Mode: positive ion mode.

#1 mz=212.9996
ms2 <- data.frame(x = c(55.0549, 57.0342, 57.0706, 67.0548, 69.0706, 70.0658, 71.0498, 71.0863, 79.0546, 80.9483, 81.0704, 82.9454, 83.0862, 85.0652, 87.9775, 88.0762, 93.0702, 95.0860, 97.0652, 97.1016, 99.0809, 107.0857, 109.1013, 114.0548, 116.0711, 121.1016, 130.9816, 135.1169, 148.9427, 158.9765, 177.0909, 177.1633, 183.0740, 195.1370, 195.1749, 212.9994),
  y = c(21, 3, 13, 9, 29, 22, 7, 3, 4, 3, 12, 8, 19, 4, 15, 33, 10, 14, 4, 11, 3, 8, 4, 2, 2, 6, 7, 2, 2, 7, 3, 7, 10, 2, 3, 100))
By mass alone: 57.0342 C3H5O+. No formula scored well. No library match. Observed at 0.4 min.

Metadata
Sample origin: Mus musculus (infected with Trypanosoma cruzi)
Mass spectrometer: Q Exactive
Run type: standard
Material: blood plasma
Method: polar C18, positive mode, Q Exactive
Extract: methanol (100%)
Project: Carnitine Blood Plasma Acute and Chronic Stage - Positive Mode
